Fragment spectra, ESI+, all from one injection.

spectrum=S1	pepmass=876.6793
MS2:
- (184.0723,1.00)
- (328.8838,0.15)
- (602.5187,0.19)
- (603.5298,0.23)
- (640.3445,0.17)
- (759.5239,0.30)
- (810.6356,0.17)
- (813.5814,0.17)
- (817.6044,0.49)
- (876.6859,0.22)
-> Ion formula probably C50H96NNaO7P+. This ion alone may not settle the call. Retention time: 1.9 min.

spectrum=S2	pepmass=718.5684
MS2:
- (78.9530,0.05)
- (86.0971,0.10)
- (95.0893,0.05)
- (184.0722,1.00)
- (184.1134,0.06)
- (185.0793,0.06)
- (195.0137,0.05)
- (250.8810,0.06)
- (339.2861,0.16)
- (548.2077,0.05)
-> A weak lead: PC O-32:1, C40H80NO7P, [M+H]+. This scan alone may not settle the call. Retention time: 1.9 min.

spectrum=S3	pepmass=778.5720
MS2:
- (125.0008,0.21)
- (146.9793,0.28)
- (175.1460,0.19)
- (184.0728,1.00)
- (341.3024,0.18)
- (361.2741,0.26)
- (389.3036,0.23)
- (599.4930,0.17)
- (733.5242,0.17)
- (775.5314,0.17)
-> Ion formula probably C45H81NO7P+. Retention time: 2.1 min.

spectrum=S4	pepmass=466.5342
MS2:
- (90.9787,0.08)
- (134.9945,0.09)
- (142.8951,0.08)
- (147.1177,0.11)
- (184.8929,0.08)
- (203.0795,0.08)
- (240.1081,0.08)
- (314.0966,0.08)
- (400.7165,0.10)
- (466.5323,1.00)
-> Ion formula probably C32H68N+. Retention time: 2.4 min.

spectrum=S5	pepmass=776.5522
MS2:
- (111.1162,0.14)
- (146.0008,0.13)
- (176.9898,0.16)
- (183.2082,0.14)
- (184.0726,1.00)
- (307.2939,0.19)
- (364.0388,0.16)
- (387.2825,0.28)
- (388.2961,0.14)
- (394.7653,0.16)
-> Fragments with one fitting formula: 111.1162 C8H15+. Retention time: 3.0 min.

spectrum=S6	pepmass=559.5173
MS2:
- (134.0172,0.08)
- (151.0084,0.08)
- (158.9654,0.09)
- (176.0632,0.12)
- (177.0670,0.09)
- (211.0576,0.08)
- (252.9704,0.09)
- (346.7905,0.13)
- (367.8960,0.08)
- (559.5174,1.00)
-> Ion formula probably C34H68N2NaO2+. This ion alone may not settle the call. Retention time: 3.4 min.

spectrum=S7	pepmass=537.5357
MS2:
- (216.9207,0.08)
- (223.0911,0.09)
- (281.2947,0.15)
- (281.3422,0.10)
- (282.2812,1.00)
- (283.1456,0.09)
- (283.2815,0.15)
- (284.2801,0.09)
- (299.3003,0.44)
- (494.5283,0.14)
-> Ion formula probably C34H69N2O2+. This scan alone may not settle the call. Retention time: 3.4 min.

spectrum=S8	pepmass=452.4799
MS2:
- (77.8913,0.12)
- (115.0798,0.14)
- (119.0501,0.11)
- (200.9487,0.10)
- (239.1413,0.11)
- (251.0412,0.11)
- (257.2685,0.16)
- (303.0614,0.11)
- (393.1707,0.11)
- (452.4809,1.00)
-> Ion formula probably C30H62NO+. This scan alone may not settle the call. Retention time: 3.4 min.

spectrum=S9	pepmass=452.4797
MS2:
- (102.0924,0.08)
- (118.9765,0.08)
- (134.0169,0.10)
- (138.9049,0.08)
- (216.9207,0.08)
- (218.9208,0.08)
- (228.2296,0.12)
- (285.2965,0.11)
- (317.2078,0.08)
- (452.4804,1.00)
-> Ion formula probably C30H62NO+. This scan alone may not settle the call. Retention time: 3.5 min.

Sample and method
Acquired on: maXis
This injection: run type: blank; method: C18 reversed-phase, positive ESI, maXis qTOF
Dataset: Cross Sectional CF Sputum Samples
Keywords: cystic fibrosis, sputum
